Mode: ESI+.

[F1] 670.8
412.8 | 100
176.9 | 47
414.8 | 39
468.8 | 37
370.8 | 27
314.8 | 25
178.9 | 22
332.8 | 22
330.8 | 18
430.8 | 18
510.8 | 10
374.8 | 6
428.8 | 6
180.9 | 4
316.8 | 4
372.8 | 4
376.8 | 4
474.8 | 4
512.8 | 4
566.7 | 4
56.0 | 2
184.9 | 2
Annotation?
Likely inorganic or metal-containing ion. RT 5.1 min.

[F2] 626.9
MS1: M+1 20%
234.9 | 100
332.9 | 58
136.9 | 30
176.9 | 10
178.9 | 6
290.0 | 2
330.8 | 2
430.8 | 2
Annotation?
Likely inorganic or metal-containing ion. RT 5.1 min.

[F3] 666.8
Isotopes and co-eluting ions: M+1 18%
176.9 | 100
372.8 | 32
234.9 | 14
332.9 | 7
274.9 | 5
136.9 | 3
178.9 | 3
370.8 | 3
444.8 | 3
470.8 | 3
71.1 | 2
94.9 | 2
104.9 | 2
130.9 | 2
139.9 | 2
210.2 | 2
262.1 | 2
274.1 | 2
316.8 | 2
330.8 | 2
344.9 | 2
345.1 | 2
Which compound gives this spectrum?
Likely inorganic or metal-containing ion. RT 5.1 min.

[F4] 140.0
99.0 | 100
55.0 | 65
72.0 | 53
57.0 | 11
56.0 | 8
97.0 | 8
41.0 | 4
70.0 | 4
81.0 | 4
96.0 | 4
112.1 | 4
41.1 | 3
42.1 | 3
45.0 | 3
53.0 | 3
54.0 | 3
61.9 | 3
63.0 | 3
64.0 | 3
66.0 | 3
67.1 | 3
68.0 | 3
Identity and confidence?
Likely inorganic or metal-containing ion. RT 5.2 min.

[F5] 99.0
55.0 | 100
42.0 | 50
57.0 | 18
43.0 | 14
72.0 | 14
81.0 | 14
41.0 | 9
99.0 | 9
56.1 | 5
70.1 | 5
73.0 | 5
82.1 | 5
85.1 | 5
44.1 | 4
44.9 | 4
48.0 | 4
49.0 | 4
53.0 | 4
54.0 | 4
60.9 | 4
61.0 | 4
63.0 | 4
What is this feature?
Likely inorganic or metal-containing ion. This scan alone may not settle the call. RT 5.2 min.

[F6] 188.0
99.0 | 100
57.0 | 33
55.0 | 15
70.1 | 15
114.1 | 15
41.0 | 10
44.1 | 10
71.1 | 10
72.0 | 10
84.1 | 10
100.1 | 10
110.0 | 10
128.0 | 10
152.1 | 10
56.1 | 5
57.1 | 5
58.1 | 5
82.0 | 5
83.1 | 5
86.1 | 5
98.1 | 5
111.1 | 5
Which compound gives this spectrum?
Likely inorganic or metal-containing ion. This scan alone may not settle the call. RT 5.4 min.

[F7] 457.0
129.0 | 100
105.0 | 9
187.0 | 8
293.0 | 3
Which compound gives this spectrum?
Likely inorganic or metal-containing ion. RT 5.5 min.

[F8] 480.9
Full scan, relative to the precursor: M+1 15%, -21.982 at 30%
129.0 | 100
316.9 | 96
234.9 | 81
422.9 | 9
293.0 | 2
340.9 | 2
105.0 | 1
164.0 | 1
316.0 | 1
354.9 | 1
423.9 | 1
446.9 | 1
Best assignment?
Likely inorganic or metal-containing ion. RT 5.5 min.

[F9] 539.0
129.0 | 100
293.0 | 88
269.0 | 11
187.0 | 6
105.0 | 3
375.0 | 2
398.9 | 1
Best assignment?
Likely inorganic or metal-containing ion. RT 5.5 min.

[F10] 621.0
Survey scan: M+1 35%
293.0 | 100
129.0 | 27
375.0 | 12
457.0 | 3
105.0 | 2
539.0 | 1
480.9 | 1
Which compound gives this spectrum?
Likely inorganic or metal-containing ion. RT 5.5 min.

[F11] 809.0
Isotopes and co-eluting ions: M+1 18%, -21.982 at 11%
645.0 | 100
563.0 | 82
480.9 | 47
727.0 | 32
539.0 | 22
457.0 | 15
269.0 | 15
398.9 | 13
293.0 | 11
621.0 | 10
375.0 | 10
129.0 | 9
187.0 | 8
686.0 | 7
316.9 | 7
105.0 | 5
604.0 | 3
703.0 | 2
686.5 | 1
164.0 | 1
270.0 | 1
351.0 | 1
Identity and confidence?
Reads as salt cluster ion (C16H26O22SNa9+). RT 5.6 min.

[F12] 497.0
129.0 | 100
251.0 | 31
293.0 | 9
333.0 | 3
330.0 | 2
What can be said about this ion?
Likely inorganic or metal-containing ion. RT 5.6 min.

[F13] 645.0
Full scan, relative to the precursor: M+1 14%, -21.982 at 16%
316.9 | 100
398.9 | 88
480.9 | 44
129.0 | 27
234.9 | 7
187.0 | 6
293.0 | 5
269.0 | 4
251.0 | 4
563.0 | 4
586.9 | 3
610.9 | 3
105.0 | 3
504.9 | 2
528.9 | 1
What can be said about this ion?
Likely inorganic or metal-containing ion. RT 5.6 min.

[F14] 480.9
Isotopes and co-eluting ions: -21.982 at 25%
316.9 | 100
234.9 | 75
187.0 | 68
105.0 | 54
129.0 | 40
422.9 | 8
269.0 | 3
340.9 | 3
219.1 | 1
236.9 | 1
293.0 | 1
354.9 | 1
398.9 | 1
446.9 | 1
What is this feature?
Likely inorganic or metal-containing ion. RT 5.6 min.

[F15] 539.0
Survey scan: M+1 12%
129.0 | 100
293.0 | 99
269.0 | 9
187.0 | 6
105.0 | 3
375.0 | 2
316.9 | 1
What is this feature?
Likely inorganic or metal-containing ion. RT 5.6 min.

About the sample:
Organism: Homo sapiens
Mass spectrometer: ABI Sciex 6600 TripleTOF
Study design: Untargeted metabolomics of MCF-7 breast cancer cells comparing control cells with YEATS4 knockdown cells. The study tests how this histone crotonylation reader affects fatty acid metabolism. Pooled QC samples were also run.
Material: breast cancer cells
Genotype: wild type
Strain: MCF-7
This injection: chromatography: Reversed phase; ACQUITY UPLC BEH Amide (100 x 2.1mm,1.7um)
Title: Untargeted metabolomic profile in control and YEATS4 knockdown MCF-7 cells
